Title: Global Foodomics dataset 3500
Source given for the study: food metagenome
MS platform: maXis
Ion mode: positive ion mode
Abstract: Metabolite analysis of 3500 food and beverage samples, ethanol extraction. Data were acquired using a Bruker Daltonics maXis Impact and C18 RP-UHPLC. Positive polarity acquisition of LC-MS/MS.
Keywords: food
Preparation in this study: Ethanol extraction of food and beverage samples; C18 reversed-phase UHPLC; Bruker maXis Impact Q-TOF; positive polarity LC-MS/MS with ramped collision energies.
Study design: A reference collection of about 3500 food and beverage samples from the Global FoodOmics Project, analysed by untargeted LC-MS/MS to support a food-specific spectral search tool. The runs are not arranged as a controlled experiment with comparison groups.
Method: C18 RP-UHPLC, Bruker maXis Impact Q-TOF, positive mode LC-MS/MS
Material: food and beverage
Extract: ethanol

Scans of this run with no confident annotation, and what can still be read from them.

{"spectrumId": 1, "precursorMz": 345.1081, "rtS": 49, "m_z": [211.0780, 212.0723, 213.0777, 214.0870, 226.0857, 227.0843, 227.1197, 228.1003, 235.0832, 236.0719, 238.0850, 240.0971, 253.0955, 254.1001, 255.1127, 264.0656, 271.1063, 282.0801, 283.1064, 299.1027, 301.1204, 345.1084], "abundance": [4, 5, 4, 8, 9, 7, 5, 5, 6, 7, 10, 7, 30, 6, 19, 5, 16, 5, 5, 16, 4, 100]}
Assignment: Mass differences fit CH2O2 to 299.1027, C2H2O3 to 271.1063. Best ion formula, uncertain: C17H17N2O6+. Confidence 0.53.

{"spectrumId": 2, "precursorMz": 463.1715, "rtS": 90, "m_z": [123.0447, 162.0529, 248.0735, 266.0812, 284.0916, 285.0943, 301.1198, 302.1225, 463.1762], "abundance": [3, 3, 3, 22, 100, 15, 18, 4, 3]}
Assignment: Mass differences fit C6H10O5 to 301.1198. Formula candidates: C22H27N2O9+, score 0.52. The first would be C22H26N2O9 as [M+H]+. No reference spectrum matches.

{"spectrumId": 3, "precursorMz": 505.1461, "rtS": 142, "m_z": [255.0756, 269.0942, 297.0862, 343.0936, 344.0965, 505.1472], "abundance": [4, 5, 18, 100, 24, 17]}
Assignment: Mass differences fit C6H10O5 to 343.0936. Fragment formulas: 343.0936 C17H15N2O6+, 297.0862 C16H13N2O4+. Ion C23H25N2O11+, likely [M+H]+ of C23H24N2O11; structure open. Confidence 0.83.
Chance of each structure for C23H24N2O11 [M+H]+: 11% O=C(O)c1cc(C=CN2CCc3cc(OC4OC(CO)C(O)C(O)C4O)c(O)cc32)cc(C(=O)O)n1; 10% O=C(O)c1cc(C=CN2c3cc(O)c(OC4OC(CO)C(O)C(O)C4O)cc3CC2C(=O)O)ccn1; 79% not listed

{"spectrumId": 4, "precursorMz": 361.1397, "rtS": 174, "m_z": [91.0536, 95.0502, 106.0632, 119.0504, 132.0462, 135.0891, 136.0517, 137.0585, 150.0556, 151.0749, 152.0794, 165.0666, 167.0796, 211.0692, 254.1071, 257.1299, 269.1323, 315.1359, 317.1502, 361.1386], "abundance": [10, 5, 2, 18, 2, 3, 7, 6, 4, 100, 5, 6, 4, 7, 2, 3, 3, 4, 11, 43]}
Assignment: Mass differences fit CO2 to 317.1502. Fragment formulas: 317.1502 C17H21N2O4+, 151.0749 C9H11O2+, 91.0536 C7H7+. Ion C18H21N2O6+, likely [M+H]+ of C18H20N2O6; structure open. Likely class: Phenols. Confidence 0.88.
Chance of each structure for C18H20N2O6 [M+H]+: 48% betaxanthin, COc1cc(CCNC=CC2=CC(C(=O)O)=NC(C(=O)O)C2)ccc1O; 52% not listed

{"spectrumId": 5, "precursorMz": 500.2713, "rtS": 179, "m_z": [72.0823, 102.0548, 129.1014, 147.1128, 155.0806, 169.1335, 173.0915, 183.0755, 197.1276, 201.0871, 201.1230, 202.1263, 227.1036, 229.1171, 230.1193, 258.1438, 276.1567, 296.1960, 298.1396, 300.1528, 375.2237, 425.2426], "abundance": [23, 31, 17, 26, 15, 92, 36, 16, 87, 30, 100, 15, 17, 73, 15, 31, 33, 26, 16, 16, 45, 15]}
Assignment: Ion C22H38N5O8+, likely [M+H]+ of C22H37N5O8; structure open. Confidence 0.83.
Chance of each structure for C22H37N5O8 [M+H]+: 5% CC(C)C(NC(=O)C(CCC(=O)O)NC(=O)C(NC(=O)C1CCCN1)C(C)C)C(=O)NCC(=O)O (in silico); 5% CC(C)C(NC(=O)C1CCCN1)C(=O)NC(C(=O)NC(CCC(=O)O)C(=O)NCC(=O)O)C(C)C (in silico); 90% not listed

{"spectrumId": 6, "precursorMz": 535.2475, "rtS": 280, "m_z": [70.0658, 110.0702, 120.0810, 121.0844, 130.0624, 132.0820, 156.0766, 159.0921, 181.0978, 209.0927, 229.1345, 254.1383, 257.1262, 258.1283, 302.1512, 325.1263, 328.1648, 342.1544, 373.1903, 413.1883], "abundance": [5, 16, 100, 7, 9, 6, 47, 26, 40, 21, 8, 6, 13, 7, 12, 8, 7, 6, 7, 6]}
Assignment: Fragments with one fitting formula: 120.0810 C8H10N+, 70.0658 C4H8N+. Possible markers: 120.0810 (phenylalanine immonium). No formula scored well. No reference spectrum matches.

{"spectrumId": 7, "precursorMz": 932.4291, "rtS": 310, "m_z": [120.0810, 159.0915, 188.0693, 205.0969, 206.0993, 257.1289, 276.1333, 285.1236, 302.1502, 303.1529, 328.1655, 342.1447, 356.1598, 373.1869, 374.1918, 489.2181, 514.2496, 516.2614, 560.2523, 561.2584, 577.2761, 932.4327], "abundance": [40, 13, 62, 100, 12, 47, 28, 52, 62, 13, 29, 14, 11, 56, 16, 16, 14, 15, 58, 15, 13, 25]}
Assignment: Fragments with one fitting formula: 159.0915 C10H11N2+, 120.0810 C8H10N+. Possible markers: 120.0810 (phenylalanine immonium). No formula scored well. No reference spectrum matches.

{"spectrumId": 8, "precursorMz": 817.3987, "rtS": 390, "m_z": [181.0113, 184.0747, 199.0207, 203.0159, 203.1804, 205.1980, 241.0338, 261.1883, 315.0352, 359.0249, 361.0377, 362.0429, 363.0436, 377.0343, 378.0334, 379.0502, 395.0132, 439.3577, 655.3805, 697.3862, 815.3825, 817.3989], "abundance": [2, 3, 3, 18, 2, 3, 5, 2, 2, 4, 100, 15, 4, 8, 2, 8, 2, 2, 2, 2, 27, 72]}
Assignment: Likely Betavulgaroside IV, CC1(C)CCC2(C(=O)O)CCC3(C)C(=CCC4C5(C)CCC(OC6OC(C(=O)O)C(O)C(OC(OCC(=O)O)C(O)C(=O)O)C6O)C(C)(C)C5CCC43C)C2C1 or a close isomer (C41H62O15, [M+Na]+). Likely class: Prenol lipids. Confidence 0.71.
Chance of each structure for C41H62O15 [M+Na]+: 71% Betavulgaroside IV, CC1(C)CCC2(C(=O)O)CCC3(C)C(=CCC4C5(C)CCC(OC6OC(C(=O)O)C(O)C(OC(OCC(=O)O)C(O)C(=O)O)C6O)C(C)(C)C5CCC43C)C2C1; 29% not listed

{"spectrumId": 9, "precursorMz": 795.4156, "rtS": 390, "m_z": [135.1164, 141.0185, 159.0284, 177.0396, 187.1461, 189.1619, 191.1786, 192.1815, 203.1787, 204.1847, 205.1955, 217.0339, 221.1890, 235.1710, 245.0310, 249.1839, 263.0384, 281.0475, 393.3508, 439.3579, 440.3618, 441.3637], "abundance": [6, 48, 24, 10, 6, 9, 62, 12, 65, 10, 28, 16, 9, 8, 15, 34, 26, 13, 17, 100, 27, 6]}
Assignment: [M+H]+ of C41H62O15; a weak lead is Betavulgaroside IV, CC1(C)CCC2(C(=O)O)CCC3(C)C(=CCC4C5(C)CCC(OC6OC(C(=O)O)C(O)C(OC(OCC(=O)O)C(O)C(=O)O)C6O)C(C)(C)C5CCC43C)C2C1 or something close to it. Confidence 0.52.
Chance of each structure for C41H62O15 [M+H]+: 40% Betavulgaroside IV, CC1(C)CCC2(C(=O)O)CCC3(C)C(=CCC4C5(C)CCC(OC6OC(C(=O)O)C(O)C(OC(OCC(=O)O)C(O)C(=O)O)C6O)C(C)(C)C5CCC43C)C2C1; 60% not listed

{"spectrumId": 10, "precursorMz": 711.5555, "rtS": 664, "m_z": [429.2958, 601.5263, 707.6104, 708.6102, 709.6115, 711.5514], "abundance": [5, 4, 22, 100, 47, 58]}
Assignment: Best ion formula, uncertain: C43H76NaO6+. This scan alone may not settle the call. Some main peaks are unassigned, so the spectrum may be mixed.
